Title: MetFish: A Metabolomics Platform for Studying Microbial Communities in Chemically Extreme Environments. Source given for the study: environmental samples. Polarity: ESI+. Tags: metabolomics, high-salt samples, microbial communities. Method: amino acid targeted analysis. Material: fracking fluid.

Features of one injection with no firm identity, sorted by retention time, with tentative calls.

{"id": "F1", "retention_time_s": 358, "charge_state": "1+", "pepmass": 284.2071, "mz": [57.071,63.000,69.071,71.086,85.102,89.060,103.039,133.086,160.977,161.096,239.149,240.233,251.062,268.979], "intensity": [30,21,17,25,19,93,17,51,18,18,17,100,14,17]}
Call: Losses from the precursor: C2H7N to 239.149. Small ions: 71.086 C5H11+, 69.071 C5H9+, 57.071 C4H9+.

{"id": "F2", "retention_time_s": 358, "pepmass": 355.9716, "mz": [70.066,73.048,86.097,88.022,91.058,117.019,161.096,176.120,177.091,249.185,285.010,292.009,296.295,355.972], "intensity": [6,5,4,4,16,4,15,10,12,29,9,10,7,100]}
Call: Small ions: 117.019 C4H5O4+, 86.097 C5H12N+, 70.066 C4H8N+. Commonly read as 70.066 (proline immonium), though other structures fit.

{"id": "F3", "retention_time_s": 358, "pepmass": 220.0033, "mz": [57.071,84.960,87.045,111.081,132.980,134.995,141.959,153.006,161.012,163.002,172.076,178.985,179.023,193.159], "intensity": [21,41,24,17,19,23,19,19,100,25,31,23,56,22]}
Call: No annotation.

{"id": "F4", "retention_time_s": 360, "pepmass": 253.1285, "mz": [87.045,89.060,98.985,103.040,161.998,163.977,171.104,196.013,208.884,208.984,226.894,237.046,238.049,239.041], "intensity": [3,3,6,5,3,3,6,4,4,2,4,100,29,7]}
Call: Best ion formula, uncertain: C10H21O7+. The call may need more than this one scan.

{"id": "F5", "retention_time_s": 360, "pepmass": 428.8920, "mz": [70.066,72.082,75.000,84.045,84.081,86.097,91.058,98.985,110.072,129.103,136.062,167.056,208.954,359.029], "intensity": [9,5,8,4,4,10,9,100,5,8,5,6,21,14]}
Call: Small ions: 129.103 C6H13N2O+, 110.072 C5H8N3+, 86.097 C5H12N+, 70.066 C4H8N+.

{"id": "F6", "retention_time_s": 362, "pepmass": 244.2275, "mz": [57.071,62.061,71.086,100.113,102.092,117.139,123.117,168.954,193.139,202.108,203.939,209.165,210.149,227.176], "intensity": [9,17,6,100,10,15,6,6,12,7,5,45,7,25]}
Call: C14H30NO2+; most likely C14H29NO2 as [M+H]+. No structure assigned.
Peaks: 57.071 = C4H9+ | 62.061 = C2H8NO+ | 71.086 = C5H11+ | 100.113 = C6H14N+ | 102.092 = C5H12NO+ | 123.117 = C9H15+
Candidates for C14H29NO2 [M+H]+, with the chance of each: N-lauroylethanolamine, CCCCCCCCCCCC(=O)NCCO, p=9% | other, p=91%

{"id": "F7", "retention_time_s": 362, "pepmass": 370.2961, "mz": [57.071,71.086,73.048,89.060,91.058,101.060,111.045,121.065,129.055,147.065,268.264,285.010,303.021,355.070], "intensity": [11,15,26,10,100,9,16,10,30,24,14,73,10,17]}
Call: C21H40NO4+; most likely C21H36O4 as [M+NH4]+. No structure assigned. Much of the strong signal is not assigned to this ion.

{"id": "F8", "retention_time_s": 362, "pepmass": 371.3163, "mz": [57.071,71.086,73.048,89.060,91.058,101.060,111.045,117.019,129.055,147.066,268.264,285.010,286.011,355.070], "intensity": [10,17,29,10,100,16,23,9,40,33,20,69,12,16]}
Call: Small ions: 129.055 C6H9O3+, 117.019 C4H5O4+, 111.045 C6H7O2+, 101.060 C5H9O2+, 89.060 C4H9O2+, 71.086 C5H11+, 57.071 C4H9+.

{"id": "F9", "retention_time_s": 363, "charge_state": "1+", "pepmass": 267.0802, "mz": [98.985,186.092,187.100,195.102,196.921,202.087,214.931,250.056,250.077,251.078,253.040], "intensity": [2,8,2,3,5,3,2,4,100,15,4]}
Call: C12H15N2O3S+; most likely C12H14N2O3S as [M+H]+. No structure assigned.
Peaks: 186.092 = C12H12NO+ | 250.077 = C12H14N2O2S+•

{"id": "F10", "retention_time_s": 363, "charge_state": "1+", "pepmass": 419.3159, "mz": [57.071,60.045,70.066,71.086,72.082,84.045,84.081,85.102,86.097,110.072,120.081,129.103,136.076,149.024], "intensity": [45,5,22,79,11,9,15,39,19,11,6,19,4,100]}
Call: Small ions: 129.103 C6H13N2O+, 120.081 C8H10N+, 110.072 C5H8N3+, 86.097 C5H12N+, 85.102 C6H13+, 84.081 C5H10N+, 84.045 C4H6NO+, 72.082 C4H10N+, 71.086 C5H11+, 70.066 C4H8N+, 60.045 C2H6NO+, 57.071 C4H9+. Commonly read as 86.097 (leucine or isoleucine immonium), 70.066 (proline immonium), though other structures fit.

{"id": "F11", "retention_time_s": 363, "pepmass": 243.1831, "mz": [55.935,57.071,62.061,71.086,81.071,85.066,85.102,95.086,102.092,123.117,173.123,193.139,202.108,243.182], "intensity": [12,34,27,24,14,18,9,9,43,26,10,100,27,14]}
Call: Small ions: 123.117 C9H15+, 102.092 C5H12NO+, 95.086 C7H11+, 85.102 C6H13+, 81.071 C6H9+, 71.086 C5H11+, 62.061 C2H8NO+, 57.071 C4H9+.

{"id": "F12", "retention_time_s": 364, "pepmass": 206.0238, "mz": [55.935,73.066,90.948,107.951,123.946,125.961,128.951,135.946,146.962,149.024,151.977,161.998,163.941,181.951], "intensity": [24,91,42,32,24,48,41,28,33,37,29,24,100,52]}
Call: Likely inorganic or metal-containing ion.

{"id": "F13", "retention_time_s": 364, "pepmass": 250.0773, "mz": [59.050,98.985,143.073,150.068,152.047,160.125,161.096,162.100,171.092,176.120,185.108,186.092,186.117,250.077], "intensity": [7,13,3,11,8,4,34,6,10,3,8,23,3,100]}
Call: Small ions: 59.050 C3H7O+.

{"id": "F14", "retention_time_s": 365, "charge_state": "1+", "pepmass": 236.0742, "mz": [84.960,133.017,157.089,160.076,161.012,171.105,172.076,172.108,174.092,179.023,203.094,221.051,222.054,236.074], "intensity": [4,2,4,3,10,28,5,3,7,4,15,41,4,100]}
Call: [M+H]+ of C12H13NO2S; best candidate, uncertain: 5-(dimethylamino)naphthalene-1-sulfinic acid, CN(C)c1cccc2c(S(=O)O)cccc12.
Peaks: 160.076 = C10H10NO+ | 172.076 = C11H10NO+ | 203.094 = C12H13NO2+• | 221.051 = C11H11NO2S+• | 236.074 = C12H14NO2S+ precursor
Candidates for C12H13NO2S [M+H]+, with the chance of each: 5-(dimethylamino)naphthalene-1-sulfinic acid, CN(C)c1cccc2c(S(=O)O)cccc12, p=53% | other, p=47%

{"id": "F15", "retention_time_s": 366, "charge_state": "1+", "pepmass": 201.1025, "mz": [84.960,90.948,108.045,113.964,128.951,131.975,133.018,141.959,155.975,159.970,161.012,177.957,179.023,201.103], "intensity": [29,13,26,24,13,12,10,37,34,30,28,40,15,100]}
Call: Composition C12H13N2O+; not identified further. Much of the strong signal is not assigned to this ion.

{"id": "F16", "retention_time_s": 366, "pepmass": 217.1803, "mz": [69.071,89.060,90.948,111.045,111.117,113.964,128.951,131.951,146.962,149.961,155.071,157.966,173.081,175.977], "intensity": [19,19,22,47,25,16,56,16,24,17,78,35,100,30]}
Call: C12H25O3+; most likely C12H24O3 as [M+H]+. No structure assigned. Much of the strong signal is not assigned to this ion.

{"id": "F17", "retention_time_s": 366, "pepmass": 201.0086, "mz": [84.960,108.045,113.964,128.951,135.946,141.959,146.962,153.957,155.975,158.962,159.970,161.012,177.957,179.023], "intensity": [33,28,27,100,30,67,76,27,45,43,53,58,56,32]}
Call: Likely inorganic or metal-containing ion.

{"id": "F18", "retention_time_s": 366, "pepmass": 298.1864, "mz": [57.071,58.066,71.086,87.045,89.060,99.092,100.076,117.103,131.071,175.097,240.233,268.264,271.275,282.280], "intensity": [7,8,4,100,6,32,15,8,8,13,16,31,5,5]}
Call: Small ions: 117.103 C5H13N2O+, 99.092 C5H11N2+, 89.060 C4H9O2+, 87.045 C4H7O2+, 58.066 C3H8N+, 57.071 C4H9+.

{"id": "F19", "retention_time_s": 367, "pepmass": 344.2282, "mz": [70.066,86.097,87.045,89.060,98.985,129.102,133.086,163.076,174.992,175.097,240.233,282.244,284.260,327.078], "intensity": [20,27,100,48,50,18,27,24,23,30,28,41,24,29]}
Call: Best ion formula, uncertain: C14H34NO8+.
Peaks: 87.045 = C4H7O2+ | 89.060 = C4H9O2+ | 133.086 = C6H13O3+ | 163.076 = C10H11O2+ | 175.097 = C8H15O4+

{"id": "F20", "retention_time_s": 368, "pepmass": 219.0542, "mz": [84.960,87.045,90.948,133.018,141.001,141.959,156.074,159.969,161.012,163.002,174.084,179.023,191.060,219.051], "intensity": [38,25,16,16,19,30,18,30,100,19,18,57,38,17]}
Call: Losses from the precursor: CO to 191.060. Small ions: 87.045 C4H7O2+.

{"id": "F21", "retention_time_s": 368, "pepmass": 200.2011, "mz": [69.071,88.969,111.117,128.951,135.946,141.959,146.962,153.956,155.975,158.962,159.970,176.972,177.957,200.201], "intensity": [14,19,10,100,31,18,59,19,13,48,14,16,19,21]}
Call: Best ion formula, uncertain: C12H26NO+. The call may need more than this one scan. Much of the strong signal is not assigned to this ion.

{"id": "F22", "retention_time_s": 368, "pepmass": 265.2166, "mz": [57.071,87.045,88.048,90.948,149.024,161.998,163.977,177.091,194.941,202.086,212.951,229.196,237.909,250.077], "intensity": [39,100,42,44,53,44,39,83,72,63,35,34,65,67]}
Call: Losses from the precursor: 2 H2O to 229.196. Small ions: 87.045 C4H7O2+, 57.071 C4H9+.

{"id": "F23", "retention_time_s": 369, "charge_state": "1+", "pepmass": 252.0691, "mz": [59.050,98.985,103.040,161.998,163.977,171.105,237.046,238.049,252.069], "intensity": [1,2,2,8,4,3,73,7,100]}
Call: C12H14NO3S+; most likely C12H13NO3S as [M+H]+. No structure assigned. A better scan would help confirm this.
Peaks: 237.046 = C11H11NO3S+• | 252.069 = C12H14NO3S+ precursor
Candidates for C12H13NO3S [M+H]+, with the chance of each: Dansyl acid, CN(C)c1cccc2c(S(=O)(=O)O)cccc12, p=18% | other, p=82%

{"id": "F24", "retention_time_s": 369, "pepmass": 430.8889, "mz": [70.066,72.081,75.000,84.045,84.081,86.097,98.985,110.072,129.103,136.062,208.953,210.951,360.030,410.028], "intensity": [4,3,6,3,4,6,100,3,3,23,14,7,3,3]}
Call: Likely inorganic or metal-containing ion.

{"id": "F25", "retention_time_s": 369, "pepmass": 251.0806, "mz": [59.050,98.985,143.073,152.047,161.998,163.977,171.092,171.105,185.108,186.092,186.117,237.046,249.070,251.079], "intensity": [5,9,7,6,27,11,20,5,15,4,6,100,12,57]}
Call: Small ions: 59.050 C3H7O+.

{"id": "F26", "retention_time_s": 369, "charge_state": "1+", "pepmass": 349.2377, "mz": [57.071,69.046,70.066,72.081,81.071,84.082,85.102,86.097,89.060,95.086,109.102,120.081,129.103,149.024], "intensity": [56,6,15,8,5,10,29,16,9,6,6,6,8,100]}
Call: Small ions: 120.081 C8H10N+, 109.102 C8H13+, 95.086 C7H11+, 89.060 C4H9O2+, 86.097 C5H12N+, 85.102 C6H13+, 84.082 C5H10N+, 81.071 C6H9+, 72.081 C4H10N+, 70.066 C4H8N+, 69.046 C3H5N2+, 57.071 C4H9+. Commonly read as 86.097 (leucine or isoleucine immonium), 70.066 (proline immonium), though other structures fit.

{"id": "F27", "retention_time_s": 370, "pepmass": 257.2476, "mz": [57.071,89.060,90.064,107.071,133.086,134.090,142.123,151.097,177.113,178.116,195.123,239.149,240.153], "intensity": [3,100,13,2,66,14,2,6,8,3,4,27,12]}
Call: C16H33O2+; most likely C16H32O2 as [M+H]+. No structure assigned. Much of the strong signal is not assigned to this ion.

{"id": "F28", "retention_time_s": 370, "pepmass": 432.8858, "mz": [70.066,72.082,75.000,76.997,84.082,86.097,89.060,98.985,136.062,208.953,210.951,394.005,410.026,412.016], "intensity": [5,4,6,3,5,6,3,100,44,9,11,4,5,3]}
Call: Small ions: 86.097 C5H12N+, 70.066 C4H8N+.

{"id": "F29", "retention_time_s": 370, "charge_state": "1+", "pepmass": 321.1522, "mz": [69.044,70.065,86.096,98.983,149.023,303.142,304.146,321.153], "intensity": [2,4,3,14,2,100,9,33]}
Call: Tentative formulas, best first: C18H25O3S+ 0.23. Losses from the precursor: H2O to 303.142.
